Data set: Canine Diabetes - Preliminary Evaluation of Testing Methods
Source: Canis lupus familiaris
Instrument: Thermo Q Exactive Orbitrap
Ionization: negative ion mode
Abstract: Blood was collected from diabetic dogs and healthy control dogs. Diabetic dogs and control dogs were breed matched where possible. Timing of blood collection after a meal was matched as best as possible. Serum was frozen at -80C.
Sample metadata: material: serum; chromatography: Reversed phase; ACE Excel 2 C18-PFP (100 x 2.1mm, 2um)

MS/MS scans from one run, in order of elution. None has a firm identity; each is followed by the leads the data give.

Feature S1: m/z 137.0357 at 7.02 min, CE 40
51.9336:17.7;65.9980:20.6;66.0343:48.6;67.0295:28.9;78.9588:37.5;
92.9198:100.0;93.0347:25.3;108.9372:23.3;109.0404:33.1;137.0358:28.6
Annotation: Ion formula C6H5N2O2-; adduct and structure open. The spectrum may be mixed.

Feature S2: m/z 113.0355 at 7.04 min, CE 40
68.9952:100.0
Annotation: Tentative composition C4H5N2O2-. This scan alone may not settle the call. Much of the strong signal is not assigned to this ion. The spectrum may be mixed.

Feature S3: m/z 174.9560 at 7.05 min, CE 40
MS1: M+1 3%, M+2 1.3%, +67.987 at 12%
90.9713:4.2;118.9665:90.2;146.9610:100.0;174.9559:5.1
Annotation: Likely calcium adduct ion: CaC3H3O6-. Estimated probability 0.89.

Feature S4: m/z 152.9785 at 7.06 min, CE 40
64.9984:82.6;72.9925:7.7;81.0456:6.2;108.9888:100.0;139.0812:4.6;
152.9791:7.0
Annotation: Reads as inorganic or metal-containing ion. This scan alone may not settle the call. Estimated probability 0.78.

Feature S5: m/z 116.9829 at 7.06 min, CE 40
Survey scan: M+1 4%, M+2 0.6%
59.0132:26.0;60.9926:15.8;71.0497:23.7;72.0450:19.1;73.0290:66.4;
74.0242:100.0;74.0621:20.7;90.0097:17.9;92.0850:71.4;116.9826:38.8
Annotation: Ion C3HO5-, likely [M-H]- of C3H2O5; structure open. Much of the strong signal is not assigned to this ion.

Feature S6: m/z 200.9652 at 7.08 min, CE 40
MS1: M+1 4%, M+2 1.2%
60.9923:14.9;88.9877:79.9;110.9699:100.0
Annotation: Reads as inorganic or metal-containing ion. Estimated probability 0.80.

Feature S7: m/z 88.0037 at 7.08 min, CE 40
55.0419:4.9;60.9924:100.0 = CHO3- (HCN lost);63.0943:5.6;88.0038:23.5 = C2H2NO3- precursor
Annotation: Tentative composition C2H2NO3-. Estimated probability 0.54.
Structure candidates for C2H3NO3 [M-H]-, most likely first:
  41% Oxamic acid, NC(=O)C(=O)O
  59% none of these

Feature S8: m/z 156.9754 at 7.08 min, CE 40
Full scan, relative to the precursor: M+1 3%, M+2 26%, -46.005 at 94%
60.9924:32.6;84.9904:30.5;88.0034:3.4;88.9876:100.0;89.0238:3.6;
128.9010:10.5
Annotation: Likely magnesium adduct ion: MgC5H2O3Na-. Estimated probability 0.51.

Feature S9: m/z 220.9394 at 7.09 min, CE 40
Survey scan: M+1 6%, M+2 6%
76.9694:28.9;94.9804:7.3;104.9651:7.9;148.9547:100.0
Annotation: Reads as inorganic or metal-containing ion. Estimated probability 0.80.

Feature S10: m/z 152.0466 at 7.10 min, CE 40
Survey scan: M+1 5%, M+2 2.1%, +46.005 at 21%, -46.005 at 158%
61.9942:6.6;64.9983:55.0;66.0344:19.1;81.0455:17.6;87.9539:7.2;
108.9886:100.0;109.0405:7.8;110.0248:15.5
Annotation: Tentative composition C6H6N3O2-. Much of the strong signal is not assigned to this ion.

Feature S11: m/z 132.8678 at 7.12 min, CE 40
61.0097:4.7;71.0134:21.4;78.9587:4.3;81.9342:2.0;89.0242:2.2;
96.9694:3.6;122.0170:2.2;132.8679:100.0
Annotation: No formula scored well. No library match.

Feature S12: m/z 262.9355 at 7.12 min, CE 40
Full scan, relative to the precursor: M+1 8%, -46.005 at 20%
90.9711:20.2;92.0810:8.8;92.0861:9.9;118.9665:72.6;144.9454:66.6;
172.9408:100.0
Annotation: Reads as inorganic or metal-containing ion. Estimated probability 0.80.

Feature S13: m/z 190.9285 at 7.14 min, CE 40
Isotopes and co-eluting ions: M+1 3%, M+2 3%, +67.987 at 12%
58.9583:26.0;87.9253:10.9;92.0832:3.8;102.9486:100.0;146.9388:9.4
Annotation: Reads as inorganic or metal-containing ion. Estimated probability 0.80.

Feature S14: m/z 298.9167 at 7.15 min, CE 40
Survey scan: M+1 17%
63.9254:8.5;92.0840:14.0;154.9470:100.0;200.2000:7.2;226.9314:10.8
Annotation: Reads as inorganic or metal-containing ion. Estimated probability 0.65.

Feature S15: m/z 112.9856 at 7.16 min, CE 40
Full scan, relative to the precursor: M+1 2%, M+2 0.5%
68.9952:100.0 = CF3- (CO2 lost);112.9856:3.7 = C2F3O2- precursor
Annotation: [M-H]- of C2HF3O2, probably Trifluoroacetic acid, O=C(O)C(F)(F)F. Likely class: Carboxylic acids and derivatives. Estimated probability 0.81.
Structure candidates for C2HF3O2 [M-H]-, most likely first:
  81% Trifluoroacetic acid, O=C(O)C(F)(F)F
  19% none of these

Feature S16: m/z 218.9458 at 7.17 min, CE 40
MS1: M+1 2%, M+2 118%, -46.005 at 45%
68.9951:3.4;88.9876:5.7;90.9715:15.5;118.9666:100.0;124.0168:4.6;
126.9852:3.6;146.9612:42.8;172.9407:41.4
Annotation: Reads as inorganic or metal-containing ion. Estimated probability 0.80.

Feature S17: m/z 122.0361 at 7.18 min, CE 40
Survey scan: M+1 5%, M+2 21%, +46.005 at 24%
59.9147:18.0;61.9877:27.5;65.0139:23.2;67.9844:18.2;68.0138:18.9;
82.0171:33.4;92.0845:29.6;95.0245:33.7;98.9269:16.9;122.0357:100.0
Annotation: Ion formula C5H4N3O-; adduct and structure open. This scan alone may not settle the call.

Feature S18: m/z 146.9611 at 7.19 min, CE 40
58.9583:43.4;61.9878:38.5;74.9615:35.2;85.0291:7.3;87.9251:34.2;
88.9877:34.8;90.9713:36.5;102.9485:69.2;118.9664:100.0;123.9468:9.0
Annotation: Reads as inorganic or metal-containing ion. Estimated probability 0.80. The spectrum may be mixed.

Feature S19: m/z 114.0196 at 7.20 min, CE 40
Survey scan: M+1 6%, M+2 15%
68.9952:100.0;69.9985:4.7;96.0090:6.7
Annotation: Ion C4H4NO3-, likely [M-H]- of C4H5NO3; structure open. Much of the strong signal is not assigned to this ion.

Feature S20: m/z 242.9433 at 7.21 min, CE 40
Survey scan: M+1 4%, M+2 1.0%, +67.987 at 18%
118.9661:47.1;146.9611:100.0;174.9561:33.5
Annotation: Reads as inorganic or metal-containing ion. Estimated probability 0.80.

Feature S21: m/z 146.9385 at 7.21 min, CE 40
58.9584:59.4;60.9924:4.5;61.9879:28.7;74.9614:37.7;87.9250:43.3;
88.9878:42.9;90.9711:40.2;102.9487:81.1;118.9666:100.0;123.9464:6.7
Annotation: Reads as inorganic or metal-containing ion. Estimated probability 0.80. The spectrum may be mixed.

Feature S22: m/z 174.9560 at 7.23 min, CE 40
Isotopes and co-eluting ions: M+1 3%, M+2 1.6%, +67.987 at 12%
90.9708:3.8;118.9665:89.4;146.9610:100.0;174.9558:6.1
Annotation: Likely calcium adduct ion: CaC3H3O6-. Estimated probability 0.89.

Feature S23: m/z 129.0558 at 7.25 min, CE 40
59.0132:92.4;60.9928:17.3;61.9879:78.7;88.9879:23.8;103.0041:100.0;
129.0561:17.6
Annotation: Ion formula C6H9O3-; adduct and structure open. This scan alone may not settle the call. Much of the strong signal is not assigned to this ion. The spectrum may be mixed.

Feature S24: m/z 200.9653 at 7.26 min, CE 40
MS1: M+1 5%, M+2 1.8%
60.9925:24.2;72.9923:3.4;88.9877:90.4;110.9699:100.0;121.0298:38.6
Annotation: Reads as inorganic or metal-containing ion. Estimated probability 0.80.

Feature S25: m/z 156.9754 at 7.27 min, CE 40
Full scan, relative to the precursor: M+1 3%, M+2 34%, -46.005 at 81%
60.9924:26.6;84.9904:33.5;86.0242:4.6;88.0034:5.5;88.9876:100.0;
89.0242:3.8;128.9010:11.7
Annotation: Likely magnesium adduct ion: MgC5H2O3Na-. Estimated probability 0.51.

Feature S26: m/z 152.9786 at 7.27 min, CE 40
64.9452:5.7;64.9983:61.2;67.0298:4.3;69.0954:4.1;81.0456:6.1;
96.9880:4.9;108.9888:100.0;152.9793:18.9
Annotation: Reads as inorganic or metal-containing ion. This scan alone may not settle the call. Estimated probability 0.72.

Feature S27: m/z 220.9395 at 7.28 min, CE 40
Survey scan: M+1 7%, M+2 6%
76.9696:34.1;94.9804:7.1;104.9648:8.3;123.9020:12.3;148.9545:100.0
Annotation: Reads as inorganic or metal-containing ion. Estimated probability 0.80.

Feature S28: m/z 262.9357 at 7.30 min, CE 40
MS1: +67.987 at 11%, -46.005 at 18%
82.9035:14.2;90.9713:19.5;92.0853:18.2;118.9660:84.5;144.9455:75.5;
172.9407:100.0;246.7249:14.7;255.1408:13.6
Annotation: Reads as inorganic or metal-containing ion. Estimated probability 0.80.

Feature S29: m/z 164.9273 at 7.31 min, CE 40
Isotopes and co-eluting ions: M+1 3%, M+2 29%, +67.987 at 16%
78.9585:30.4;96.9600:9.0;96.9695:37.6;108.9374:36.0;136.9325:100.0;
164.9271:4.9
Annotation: Reads as inorganic or metal-containing ion. Estimated probability 0.80.

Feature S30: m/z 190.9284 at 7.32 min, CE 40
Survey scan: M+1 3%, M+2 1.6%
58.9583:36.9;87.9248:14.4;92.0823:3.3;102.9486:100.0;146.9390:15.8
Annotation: Reads as inorganic or metal-containing ion. Estimated probability 0.80.

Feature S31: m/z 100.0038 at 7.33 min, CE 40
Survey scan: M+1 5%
72.9927:100.0 = C2HO3- (HCN lost);100.0037:20.7 = C3H2NO3- precursor
Annotation: Ion C3H2NO3-, likely [M-H]- of C3H3NO3; structure open. This scan alone may not settle the call. Estimated probability 0.72.
Structure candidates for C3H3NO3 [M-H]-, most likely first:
  8% 4-hydroxy-2H-1,2-oxazol-5-one, O=c1o[nH]cc1O
  5% 2-cyano-2-hydroxyacetic acid, N#CC(O)C(=O)O (in silico)
  3% 1,3-oxazole-4,5-diol, Oc1ncoc1O
  84% none of these

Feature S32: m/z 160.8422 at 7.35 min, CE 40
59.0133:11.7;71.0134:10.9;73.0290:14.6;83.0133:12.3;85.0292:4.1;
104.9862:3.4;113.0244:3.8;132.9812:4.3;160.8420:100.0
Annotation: No formula scored well. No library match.

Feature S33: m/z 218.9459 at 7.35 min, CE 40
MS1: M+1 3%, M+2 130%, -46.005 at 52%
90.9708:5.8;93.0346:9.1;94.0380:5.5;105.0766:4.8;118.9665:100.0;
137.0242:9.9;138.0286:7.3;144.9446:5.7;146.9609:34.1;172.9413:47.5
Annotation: Reads as inorganic or metal-containing ion. Estimated probability 0.80.

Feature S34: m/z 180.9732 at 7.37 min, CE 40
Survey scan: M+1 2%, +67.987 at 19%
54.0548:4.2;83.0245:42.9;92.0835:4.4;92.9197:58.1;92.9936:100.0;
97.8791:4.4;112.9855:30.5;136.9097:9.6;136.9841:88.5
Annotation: Reads as inorganic or metal-containing ion. Estimated probability 0.80.
